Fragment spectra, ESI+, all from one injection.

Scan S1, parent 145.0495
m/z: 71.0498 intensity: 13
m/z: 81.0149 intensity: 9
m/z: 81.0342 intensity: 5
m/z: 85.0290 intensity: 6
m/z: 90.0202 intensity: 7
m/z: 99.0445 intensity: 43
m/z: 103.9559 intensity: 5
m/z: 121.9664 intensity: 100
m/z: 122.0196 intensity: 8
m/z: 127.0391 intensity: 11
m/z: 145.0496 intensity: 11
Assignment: The ion is C6H9O4+. Much of the strong signal is not assigned to this ion. RT 651 s.

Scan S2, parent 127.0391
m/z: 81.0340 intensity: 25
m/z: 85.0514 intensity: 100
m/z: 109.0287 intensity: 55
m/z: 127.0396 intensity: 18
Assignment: The ion is C6H7O3+. RT 652 s.

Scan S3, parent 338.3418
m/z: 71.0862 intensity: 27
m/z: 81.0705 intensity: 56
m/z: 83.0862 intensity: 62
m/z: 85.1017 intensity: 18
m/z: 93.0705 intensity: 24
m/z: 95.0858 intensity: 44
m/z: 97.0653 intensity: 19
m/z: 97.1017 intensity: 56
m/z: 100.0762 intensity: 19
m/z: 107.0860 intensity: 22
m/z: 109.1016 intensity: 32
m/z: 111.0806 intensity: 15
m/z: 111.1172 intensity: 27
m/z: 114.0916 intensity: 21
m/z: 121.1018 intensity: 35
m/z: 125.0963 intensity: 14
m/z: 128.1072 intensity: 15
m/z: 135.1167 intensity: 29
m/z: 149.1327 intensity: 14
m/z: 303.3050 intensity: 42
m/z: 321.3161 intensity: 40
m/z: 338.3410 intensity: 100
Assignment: Ion C22H44NO+, likely [M+H]+ of C22H43NO; structure open. Class: Fatty Acyls. (p = 0.96). RT 652 s.
Annotated peaks: m/z 71.0862 C5H11+; m/z 81.0705 C6H9+; m/z 83.0862 C6H11+; m/z 85.1017 C6H13+; m/z 93.0705 C7H9+; m/z 95.0858 C7H11+; m/z 97.0653 C6H9O+; m/z 97.1017 C7H13+; m/z 100.0762 C5H10NO+; m/z 107.0860 C8H11+; m/z 109.1016 C8H13+; m/z 111.0806 C7H11O+; m/z 111.1172 C8H15+; m/z 114.0916 C6H12NO+; m/z 121.1018 C9H13+; m/z 125.0963 C8H13O+; m/z 128.1072 C7H14NO+; m/z 135.1167 C10H15+; m/z 149.1327 C11H17+; m/z 303.3050 C22H39+ (loss of H2O + NH3); m/z 321.3161 C22H41O+ (loss of NH3); m/z 338.3410 C22H44NO+ precursor

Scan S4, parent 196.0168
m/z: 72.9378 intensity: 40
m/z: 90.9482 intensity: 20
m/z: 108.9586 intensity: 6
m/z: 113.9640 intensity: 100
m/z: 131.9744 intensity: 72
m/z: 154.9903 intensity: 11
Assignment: Reads as inorganic or metal-containing ion. (p = 0.80). RT 653 s.

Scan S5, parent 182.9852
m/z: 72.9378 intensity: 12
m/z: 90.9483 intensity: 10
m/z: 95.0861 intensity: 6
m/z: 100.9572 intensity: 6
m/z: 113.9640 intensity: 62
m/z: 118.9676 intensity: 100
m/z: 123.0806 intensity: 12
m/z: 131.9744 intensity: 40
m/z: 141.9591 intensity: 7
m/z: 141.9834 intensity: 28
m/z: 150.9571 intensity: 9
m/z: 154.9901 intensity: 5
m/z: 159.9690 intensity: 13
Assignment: Reads as inorganic or metal-containing ion. (p = 0.80). RT 654 s.

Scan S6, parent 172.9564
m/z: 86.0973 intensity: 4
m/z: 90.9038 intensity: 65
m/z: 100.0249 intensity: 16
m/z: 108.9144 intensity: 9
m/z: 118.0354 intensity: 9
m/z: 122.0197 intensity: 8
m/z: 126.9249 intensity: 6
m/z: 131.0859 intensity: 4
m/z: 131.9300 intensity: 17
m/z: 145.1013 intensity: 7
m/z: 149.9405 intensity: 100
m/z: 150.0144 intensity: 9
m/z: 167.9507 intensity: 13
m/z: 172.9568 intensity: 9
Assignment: Reads as inorganic or metal-containing ion. (p = 0.80). RT 655 s.

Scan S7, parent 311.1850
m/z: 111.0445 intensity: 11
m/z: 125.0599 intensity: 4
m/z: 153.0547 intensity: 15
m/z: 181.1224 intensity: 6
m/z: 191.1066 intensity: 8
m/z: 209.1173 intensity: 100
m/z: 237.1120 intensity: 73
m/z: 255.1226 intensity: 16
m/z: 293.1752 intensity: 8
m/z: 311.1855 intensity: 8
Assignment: Ion C17H27O5+, likely [M+H]+ of C17H26O5; structure open. (p = 0.89). RT 656 s.
Annotated peaks: m/z 111.0445 C6H7O2+; m/z 125.0599 C7H9O2+; m/z 153.0547 C8H9O3+; m/z 181.1224 C11H17O2+; m/z 191.1066 C12H15O2+; m/z 209.1173 C12H17O3+; m/z 237.1120 C13H17O4+ (loss of C4H10O); m/z 255.1226 C13H19O5+ (loss of C4H8); m/z 293.1752 C17H25O4+ (loss of H2O); m/z 311.1855 C17H27O5+ precursor

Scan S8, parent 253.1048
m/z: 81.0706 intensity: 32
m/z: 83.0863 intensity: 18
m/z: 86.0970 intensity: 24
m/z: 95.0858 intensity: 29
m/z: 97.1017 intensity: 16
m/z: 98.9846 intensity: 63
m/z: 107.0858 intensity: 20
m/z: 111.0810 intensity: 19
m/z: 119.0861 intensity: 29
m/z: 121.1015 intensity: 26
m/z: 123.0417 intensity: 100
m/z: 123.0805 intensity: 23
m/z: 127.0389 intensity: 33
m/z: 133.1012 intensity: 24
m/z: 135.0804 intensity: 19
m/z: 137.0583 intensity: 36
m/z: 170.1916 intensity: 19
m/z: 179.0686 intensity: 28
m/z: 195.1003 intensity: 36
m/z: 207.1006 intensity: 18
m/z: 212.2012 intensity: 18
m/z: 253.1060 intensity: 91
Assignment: Neutral losses: CH2O2 to 207.1006. Fragments with one fitting formula: 127.0389 C6H7O3+, 123.0805 C8H11O+, 121.1015 C9H13+, 111.0810 C7H11O+, 107.0858 C8H11+, 97.1017 C7H13+, 95.0858 C7H11+, 86.0970 C5H12N+. Commonly read as 86.0970 (leucine or isoleucine immonium), though other structures fit. RT 661 s.

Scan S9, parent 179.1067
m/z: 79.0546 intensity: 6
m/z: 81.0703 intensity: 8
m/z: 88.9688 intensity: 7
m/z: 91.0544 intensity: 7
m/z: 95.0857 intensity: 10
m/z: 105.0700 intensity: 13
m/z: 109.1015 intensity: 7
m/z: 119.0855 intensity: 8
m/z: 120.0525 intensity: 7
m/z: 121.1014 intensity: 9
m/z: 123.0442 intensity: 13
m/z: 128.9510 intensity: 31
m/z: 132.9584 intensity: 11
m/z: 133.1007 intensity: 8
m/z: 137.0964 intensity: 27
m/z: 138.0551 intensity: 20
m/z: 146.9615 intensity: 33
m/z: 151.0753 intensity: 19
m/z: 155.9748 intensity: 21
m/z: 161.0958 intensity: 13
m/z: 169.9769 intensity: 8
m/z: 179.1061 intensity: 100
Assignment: The ion is C11H15O2+. (p = 1.00). RT 665 s.
Annotated peaks: m/z 79.0546 C6H7+; m/z 81.0703 C6H9+ (loss of C5H6O2); m/z 91.0544 C7H7+ (loss of C4H8O2); m/z 95.0857 C7H11+ (loss of C4H4O2); m/z 105.0700 C8H9+ (loss of C3H6O2); m/z 109.1015 C8H13+ (loss of C3H2O2); m/z 119.0855 C9H11+ (loss of C2H4O2); m/z 121.1014 C9H13+ (loss of C2H2O2); m/z 123.0442 C7H7O2+ (loss of C4H8); m/z 133.1007 C10H13+ (loss of CH2O2); m/z 137.0964 C9H13O+ (loss of C2H2O); m/z 151.0753 C9H11O2+ (loss of C2H4); m/z 161.0958 C11H13O+ (loss of H2O); m/z 179.1061 C11H15O2+ precursor

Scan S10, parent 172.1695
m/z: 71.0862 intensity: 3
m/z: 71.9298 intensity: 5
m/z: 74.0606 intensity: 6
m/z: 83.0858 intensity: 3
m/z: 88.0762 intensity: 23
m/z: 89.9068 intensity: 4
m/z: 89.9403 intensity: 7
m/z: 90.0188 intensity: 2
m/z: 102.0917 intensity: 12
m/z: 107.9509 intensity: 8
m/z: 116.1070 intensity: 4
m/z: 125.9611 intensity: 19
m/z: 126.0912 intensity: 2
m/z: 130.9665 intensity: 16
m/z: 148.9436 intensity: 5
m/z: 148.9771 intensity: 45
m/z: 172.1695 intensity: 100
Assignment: Ion C10H22NO+, likely [M+H]+ of C10H21NO; structure open. RT 667 s.

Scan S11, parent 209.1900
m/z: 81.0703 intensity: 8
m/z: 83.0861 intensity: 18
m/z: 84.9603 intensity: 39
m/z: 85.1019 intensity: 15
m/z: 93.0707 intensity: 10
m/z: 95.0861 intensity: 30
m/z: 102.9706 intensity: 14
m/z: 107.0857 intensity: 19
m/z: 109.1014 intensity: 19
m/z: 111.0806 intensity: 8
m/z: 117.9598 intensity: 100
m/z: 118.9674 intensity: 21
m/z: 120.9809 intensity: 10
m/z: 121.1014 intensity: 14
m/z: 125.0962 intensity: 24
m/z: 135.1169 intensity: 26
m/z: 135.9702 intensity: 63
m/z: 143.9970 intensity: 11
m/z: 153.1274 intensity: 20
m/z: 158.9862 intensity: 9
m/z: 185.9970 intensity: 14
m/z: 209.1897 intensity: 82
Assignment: Ion formula probably C14H25O+. RT 668 s.

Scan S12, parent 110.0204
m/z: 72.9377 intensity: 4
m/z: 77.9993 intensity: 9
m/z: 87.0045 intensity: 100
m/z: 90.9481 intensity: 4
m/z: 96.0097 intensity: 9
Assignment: Probably not a sample metabolite as such: magnesium adduct ion, MgC2H4N3O+. (p = 0.92). RT 671 s.

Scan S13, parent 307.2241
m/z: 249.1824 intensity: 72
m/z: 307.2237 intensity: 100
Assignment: Ion formula probably C17H32NaO3+. (p = 0.57). RT 675 s.
Annotated peaks: m/z 249.1824 C14H26NaO2+ (loss of C3H6O); m/z 307.2237 C17H32NaO3+ precursor

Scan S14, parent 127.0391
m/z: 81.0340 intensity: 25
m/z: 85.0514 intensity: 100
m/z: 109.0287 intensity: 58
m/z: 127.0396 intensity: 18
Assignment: The ion is C6H7O3+. RT 676 s.

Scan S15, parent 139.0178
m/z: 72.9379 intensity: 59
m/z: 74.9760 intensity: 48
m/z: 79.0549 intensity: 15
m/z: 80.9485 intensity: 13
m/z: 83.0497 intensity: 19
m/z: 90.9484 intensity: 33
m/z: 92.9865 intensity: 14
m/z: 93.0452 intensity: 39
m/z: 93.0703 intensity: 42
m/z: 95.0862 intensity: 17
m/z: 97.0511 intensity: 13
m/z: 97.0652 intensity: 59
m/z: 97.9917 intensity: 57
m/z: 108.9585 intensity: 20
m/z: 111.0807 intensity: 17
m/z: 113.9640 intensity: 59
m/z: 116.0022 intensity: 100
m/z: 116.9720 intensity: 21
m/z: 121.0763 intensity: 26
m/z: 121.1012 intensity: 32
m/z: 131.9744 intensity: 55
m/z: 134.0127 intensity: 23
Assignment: Unassigned. RT 676 s.

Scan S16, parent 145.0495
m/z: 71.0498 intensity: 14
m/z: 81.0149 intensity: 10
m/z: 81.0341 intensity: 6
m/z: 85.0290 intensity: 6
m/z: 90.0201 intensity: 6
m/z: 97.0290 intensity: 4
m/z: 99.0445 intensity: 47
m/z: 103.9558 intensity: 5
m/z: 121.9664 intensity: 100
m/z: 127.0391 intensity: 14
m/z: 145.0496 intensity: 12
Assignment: The ion is C6H9O4+. Much of the strong signal is not assigned to this ion. RT 677 s.

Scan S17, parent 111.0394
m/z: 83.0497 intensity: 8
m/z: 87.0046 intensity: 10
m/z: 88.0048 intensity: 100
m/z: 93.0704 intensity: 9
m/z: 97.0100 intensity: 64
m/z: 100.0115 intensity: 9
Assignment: Not annotated. RT 679 s.

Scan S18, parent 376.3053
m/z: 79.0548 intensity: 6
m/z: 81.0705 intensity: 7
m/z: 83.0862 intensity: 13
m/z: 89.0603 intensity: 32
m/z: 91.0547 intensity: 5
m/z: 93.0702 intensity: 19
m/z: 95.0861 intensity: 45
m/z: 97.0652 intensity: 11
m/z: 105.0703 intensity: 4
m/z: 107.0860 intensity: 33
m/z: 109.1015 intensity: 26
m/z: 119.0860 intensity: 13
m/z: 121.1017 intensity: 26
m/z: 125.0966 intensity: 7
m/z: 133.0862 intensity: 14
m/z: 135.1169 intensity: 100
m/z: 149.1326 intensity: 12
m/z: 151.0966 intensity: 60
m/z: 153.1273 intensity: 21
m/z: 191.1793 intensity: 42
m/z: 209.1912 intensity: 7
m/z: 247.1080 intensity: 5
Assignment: Ion C20H42NO5+, likely [M+NH4]+ of C20H38O5; structure open. (p = 0.89). RT 679 s.
Annotated peaks: m/z 79.0548 C6H7+; m/z 81.0705 C6H9+; m/z 83.0862 C6H11+; m/z 91.0547 C7H7+; m/z 93.0702 C7H9+; m/z 95.0861 C7H11+; m/z 97.0652 C6H9O+; m/z 105.0703 C8H9+; m/z 107.0860 C8H11+; m/z 109.1015 C8H13+; m/z 119.0860 C9H11+; m/z 121.1017 C9H13+; m/z 125.0966 C8H13O+; m/z 135.1169 C10H15+; m/z 149.1326 C11H17+; m/z 151.0966 C6H15O4+; m/z 153.1273 C10H17O+; m/z 191.1793 C14H23+

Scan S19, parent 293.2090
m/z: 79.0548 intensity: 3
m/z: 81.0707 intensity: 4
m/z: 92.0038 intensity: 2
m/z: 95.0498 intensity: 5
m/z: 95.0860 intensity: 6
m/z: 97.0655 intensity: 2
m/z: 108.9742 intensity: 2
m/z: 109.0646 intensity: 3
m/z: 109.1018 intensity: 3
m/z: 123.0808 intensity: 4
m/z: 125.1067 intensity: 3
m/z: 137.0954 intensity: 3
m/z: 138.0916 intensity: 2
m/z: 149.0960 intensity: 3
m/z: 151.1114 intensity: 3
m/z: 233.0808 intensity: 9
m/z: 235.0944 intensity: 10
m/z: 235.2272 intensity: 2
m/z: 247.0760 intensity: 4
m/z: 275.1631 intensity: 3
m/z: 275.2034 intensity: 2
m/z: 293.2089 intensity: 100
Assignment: Fragments with one fitting formula: 109.1018 C8H13+, 97.0655 C6H9O+, 95.0860 C7H11+, 79.0548 C6H7+. RT 680 s.

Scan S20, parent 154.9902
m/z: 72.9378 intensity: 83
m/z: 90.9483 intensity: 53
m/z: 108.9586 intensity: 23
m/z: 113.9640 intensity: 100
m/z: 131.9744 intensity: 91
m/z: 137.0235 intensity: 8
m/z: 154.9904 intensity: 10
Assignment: Reads as inorganic or metal-containing ion. (p = 0.80). RT 683 s.

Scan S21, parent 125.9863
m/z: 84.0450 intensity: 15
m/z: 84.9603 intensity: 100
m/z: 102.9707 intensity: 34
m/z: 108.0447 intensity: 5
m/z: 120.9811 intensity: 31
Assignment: Probably not a sample metabolite as such: calcium adduct ion, CaC3H4NO2+. (p = 0.65). RT 684 s.

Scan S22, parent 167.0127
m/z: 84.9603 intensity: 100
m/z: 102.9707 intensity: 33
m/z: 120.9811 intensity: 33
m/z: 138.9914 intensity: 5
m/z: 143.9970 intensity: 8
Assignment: Reads as inorganic or metal-containing ion. (p = 0.80). RT 684 s.

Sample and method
Sample metadata: method: UHPLC Q Exactive Orbitrap; run type: blank
Data set: Ocean Sediments
Keywords: Ocean sediments, marine metabolites
Repository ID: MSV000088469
